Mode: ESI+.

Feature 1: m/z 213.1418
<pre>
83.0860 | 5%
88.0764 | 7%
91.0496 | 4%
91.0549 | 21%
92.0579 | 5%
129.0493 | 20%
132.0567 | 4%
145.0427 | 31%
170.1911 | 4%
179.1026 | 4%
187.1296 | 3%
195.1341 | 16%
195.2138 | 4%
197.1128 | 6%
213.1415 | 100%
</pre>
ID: No annotation. Observed at 7.2 min.

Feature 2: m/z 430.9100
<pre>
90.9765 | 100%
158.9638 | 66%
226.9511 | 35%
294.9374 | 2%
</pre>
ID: Reads as inorganic or metal-containing ion. Observed at 7.2 min.

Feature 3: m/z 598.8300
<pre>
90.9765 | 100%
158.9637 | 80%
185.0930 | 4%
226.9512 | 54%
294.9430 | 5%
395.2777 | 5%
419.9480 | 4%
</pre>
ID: Reads as inorganic or metal-containing ion. Observed at 7.2 min.

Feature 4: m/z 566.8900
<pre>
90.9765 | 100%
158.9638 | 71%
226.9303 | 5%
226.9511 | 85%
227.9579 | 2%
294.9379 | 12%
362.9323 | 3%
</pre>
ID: Reads as inorganic or metal-containing ion. Observed at 7.2 min.

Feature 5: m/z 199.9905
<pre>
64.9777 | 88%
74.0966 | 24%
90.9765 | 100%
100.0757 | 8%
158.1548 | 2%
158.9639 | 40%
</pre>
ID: Reads as inorganic or metal-containing ion. Observed at 7.2 min.

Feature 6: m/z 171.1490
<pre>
55.0550 | 5% C4H7+
62.9823 | 2%
72.0445 | 50% C3H6NO+
83.0855 | 14% C6H11+ from *C1CCCCC1
85.0765 | 2%
86.0970 | 2%
89.0709 | 79% C3H9N2O+
90.0748 | 2%
90.9764 | 10%
91.0298 | 2%
100.1128 | 5% C6H14N+ from *NC1CCCCC1
130.0618 | 2%
171.1491 | 100% precursor
</pre>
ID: [M+H]+ of C9H18N2O, probably 3-Cyclohexyl-1,1-dimethylurea, CN(C)C(=O)NC1CCCCC1. Observed at 7.3 min.
Ranked candidates for C9H18N2O [M+H]+: 3-Cyclohexyl-1,1-dimethylurea, CN(C)C(=O)NC1CCCCC1: 0.71; something else: 0.29

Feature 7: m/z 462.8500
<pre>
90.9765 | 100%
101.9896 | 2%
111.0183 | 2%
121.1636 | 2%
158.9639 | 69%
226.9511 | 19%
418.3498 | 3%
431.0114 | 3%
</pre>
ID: Probably not a sample metabolite as such: salt cluster ion, C4H8O10Cl2Na6K+. Observed at 7.3 min.

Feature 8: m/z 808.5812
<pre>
57.0702 | 5% C4H9+
67.0545 | 6% C5H7+
69.0700 | 3%
71.0731 | 3%
71.0857 | 5% C5H11+
81.0699 | 9% C6H9+
85.1011 | 3%
86.0964 | 49% C5H12N+
95.0854 | 9% C7H11+
109.1012 | 4% C8H13+
124.9997 | 4%
146.9817 | 100% C2H5NaO4P+
184.0733 | 69%
603.5331 | 3%
625.5151 | 14%
626.5178 | 6%
749.5039 | 5% C41H75NaO8P+
808.5803 | 3% precursor
</pre>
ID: Ion C44H84NNaO8P+, likely [M+Na]+ of C44H84NO8P; structure open. Class: Glycerophospholipids. Observed at 7.3 min.

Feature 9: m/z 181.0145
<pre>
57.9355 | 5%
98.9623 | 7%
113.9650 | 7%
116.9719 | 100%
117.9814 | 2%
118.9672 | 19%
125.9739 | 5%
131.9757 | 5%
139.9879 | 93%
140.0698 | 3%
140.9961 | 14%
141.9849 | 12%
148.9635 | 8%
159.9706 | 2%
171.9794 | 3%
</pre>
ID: Reads as inorganic or metal-containing ion. Observed at 7.3 min.

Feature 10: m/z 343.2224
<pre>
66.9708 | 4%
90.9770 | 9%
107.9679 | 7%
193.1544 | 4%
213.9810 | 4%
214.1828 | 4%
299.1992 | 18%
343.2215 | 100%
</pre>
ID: Tentative composition C20H32NaO3+. A better scan would help confirm this. Observed at 7.3 min.

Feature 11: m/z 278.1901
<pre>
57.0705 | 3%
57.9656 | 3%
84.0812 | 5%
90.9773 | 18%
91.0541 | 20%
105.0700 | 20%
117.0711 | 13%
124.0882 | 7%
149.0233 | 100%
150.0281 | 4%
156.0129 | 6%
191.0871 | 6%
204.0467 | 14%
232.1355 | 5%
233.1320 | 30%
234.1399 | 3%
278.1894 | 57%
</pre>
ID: Composition C20H24N+; not identified further. Observed at 7.3 min.

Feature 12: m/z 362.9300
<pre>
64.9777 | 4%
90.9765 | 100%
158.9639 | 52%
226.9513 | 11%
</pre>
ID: Probably not a sample metabolite as such: salt cluster ion, C2H9O10SNa6+. Observed at 7.3 min.

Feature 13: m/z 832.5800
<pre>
57.0707 | 6% C4H9+
67.0551 | 6% C5H7+
71.0737 | 5%
71.0861 | 4%
81.0706 | 6% C6H9+
85.1017 | 3%
86.0964 | 55% C5H12N+
93.0707 | 5% C7H9+
95.0863 | 6% C7H11+
109.1021 | 2%
119.0869 | 2%
146.9817 | 100% C2H5NaO4P+
184.0733 | 25%
649.5157 | 16%
650.5289 | 8%
651.5432 | 7%
773.5162 | 3%
</pre>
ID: Ion C46H84NNaO8P+, likely [M+Na]+ of C46H84NO8P; structure open. Class: Glycerophospholipids. Observed at 7.3 min.

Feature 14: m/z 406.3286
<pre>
57.9459 | 3%
62.9041 | 3%
129.8418 | 4%
135.0043 | 7%
172.8102 | 3%
203.0666 | 6%
289.0863 | 4%
356.3006 | 4%
360.3231 | 84% C22H43NNaO+
361.3332 | 22%
406.3289 | 100% precursor
</pre>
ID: Tentative composition C23H45NNaO3+. Another ion of the same compound would help confirm this. Observed at 7.3 min.

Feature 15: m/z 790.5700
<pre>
57.0705 | 7% C4H9+
71.0826 | 3%
71.0863 | 15% C5H11+
85.1017 | 5% C6H13+
86.0964 | 36% C5H12N+
146.9816 | 27% C2H5NaO4P+
184.0735 | 100%
185.0794 | 19%
186.0800 | 7%
196.7812 | 3%
265.7554 | 4%
458.2158 | 4%
543.1054 | 3%
592.2220 | 4%
731.5106 | 7%
</pre>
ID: Tentative composition C44H82NNaO7P+. Class: Glycerophospholipids. Observed at 7.4 min.

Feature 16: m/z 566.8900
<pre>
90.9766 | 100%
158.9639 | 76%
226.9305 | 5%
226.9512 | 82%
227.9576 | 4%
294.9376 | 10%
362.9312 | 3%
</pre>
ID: Reads as inorganic or metal-containing ion. Observed at 7.4 min.

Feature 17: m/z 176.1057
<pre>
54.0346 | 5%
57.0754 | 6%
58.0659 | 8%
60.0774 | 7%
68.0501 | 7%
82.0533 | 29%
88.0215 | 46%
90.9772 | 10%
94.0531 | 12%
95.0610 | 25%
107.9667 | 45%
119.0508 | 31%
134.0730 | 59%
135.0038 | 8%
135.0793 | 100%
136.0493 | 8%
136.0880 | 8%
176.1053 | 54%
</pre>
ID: Not annotated. Observed at 7.4 min.

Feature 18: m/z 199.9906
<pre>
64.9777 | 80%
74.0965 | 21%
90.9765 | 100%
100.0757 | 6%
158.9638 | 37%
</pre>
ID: Reads as inorganic or metal-containing ion. Observed at 7.4 min.

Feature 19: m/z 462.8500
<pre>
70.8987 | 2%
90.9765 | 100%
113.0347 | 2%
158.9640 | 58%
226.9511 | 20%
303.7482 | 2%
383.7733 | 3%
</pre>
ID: Probably not a sample metabolite as such: salt cluster ion, C4H8O10Cl2Na6K+. Observed at 7.4 min.

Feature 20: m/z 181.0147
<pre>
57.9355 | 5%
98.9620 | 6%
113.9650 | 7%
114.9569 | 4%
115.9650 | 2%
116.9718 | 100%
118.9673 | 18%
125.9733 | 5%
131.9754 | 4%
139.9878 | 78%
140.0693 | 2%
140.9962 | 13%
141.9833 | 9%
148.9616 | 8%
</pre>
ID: Reads as inorganic or metal-containing ion. Observed at 7.5 min.

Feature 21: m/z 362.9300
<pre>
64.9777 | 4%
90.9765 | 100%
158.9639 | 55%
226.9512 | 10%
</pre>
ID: Probably not a sample metabolite as such: salt cluster ion, C2H9O10SNa6+. Observed at 7.5 min.

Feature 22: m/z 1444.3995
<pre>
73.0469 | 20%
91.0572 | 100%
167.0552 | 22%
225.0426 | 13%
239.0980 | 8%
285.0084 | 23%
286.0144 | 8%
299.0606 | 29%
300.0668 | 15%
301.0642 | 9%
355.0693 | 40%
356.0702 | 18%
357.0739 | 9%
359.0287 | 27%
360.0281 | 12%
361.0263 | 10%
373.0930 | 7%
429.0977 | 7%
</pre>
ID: Reads as siloxane background ion. Observed at 7.5 min.

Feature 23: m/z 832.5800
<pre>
57.0706 | 6% C4H9+
67.0549 | 5% C5H7+
71.0737 | 5%
71.0860 | 4%
79.0548 | 3%
81.0705 | 7% C6H9+
85.1015 | 4%
86.0964 | 50% C5H12N+
95.0853 | 8% C7H11+
146.9817 | 100% C2H5NaO4P+
184.0731 | 23%
341.3096 | 5%
649.5168 | 13%
650.5305 | 7%
651.5400 | 5%
773.5298 | 5%
</pre>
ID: Ion C46H84NNaO8P+, likely [M+Na]+ of C46H84NO8P; structure open. Class: Glycerophospholipids. Observed at 7.5 min.

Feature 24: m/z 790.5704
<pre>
55.9443 | 3%
57.0342 | 6% C3H5O+
57.0706 | 23% C4H9+
61.0398 | 3%
71.0862 | 8% C5H11+
85.1017 | 9% C6H13+
85.9573 | 4%
86.0964 | 50% C5H12N+
95.0856 | 5% C7H11+
146.9819 | 33% C2H5NaO4P+
147.0384 | 4%
153.1737 | 3%
184.0735 | 100%
185.0791 | 18%
186.0799 | 6%
425.1877 | 4%
731.5033 | 5% C41H73NaO7P+
738.0807 | 5%
</pre>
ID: Tentative composition C44H82NNaO7P+. Class: Glycerophospholipids. Observed at 7.5 min.

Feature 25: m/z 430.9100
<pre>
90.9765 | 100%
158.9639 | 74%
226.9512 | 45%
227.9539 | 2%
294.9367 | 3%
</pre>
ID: Reads as inorganic or metal-containing ion. Observed at 7.6 min.

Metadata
Acquired on: Q Exactive
Sample: method: C18 RP-UHPLC, positive mode, Q Exactive; run type: blank
Dataset: ONR HumanStudy
Accession: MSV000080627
